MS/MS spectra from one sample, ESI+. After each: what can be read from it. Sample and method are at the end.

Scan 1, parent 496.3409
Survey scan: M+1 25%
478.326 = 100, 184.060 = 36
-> Ion formula probably C24H51NO7P+. Likely class: Glycerophospholipids. A better scan would help confirm this. Eluted at 43.1 min. CE 35.
Annotated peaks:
184.060 = C8H10NO4+
478.326 = C24H49NO6P+ loss of H2O

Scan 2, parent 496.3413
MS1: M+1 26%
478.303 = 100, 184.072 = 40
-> Ion formula probably C24H51NO7P+. Eluted at 42.8 min. CE 35.
Annotated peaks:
184.072 = C5H15NO4P+

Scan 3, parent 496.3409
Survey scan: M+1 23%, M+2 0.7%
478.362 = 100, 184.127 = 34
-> Ion formula probably C24H51NO7P+. A better scan would help confirm this. Some main peaks are unassigned, so the spectrum may be mixed. Eluted at 43.1 min. CE 35.

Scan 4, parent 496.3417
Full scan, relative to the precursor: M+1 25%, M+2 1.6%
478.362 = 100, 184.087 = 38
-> Ion formula probably C24H51NO7P+. A better scan would help confirm this. Some main peaks are unassigned, so the spectrum may be mixed. Eluted at 43.0 min. CE 35.

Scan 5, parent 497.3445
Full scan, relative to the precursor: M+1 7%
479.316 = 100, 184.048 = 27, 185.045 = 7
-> Ion formula probably C24H51NO7P+. Likely class: Glycerophospholipids. What was isolated is the M+1 isotope of that ion. Eluted at 43.1 min. CE 35.

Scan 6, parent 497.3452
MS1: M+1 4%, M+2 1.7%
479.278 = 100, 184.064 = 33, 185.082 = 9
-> Ion formula probably C24H51NO7P+. What was isolated is the M+1 isotope of that ion. Eluted at 42.9 min. CE 35.

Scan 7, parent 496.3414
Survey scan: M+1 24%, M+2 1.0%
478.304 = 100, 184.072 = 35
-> Ion formula probably C24H51NO7P+. Eluted at 42.9 min. CE 35.
Annotated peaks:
184.072 = C5H15NO4P+

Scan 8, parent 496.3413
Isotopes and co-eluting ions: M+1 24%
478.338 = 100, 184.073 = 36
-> Ion formula probably C24H51NO7P+. A better scan would help confirm this. Some main peaks are unassigned, so the spectrum may be mixed. Eluted at 43.0 min. CE 35.

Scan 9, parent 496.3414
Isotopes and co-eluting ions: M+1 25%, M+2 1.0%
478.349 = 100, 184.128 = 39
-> Ion formula probably C24H51NO7P+. A better scan would help confirm this. Some main peaks are unassigned, so the spectrum may be mixed. Eluted at 43.0 min. CE 35.

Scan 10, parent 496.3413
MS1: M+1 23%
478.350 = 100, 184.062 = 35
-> Ion formula probably C24H51NO7P+. A better scan would help confirm this. Some main peaks are unassigned, so the spectrum may be mixed. Eluted at 43.1 min. CE 35.

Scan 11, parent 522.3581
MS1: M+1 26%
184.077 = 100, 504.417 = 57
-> Ion formula probably C26H53NO7P+. A better scan would help confirm this. Eluted at 43.1 min. CE 35.
Annotated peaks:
184.077 = C12H10NO+

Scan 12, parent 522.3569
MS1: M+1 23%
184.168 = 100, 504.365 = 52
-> Ion formula probably C26H53NO7P+. A better scan would help confirm this. Some main peaks are unassigned, so the spectrum may be mixed. Eluted at 43.2 min. CE 35.

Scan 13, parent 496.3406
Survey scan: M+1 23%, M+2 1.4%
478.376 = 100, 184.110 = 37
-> Ion formula probably C24H51NO7P+. A better scan would help confirm this. Some main peaks are unassigned, so the spectrum may be mixed. Eluted at 43.0 min. CE 35.

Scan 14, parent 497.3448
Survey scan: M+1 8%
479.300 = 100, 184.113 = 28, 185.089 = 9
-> Ion formula probably C24H51NO7P+. What was isolated is the M+1 isotope of that ion. Eluted at 43.1 min. CE 35.

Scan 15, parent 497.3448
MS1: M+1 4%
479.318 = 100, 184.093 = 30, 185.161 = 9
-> Ion formula probably C24H51NO7P+. What was isolated is the M+1 isotope of that ion. Eluted at 42.9 min. CE 35.

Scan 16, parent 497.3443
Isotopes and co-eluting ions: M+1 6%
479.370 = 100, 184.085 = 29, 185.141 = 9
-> Ion formula probably C24H51NO7P+. What was isolated is the M+1 isotope of that ion. Eluted at 43.0 min. CE 35.

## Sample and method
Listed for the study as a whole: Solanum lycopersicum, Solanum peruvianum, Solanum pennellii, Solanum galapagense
MS platform: LTQ-FT (Thermo Fisher Scientific)
Sample metadata: organism: Solanum pimpinellifolium; tissue: fruit; cultivar: LA1589
Title: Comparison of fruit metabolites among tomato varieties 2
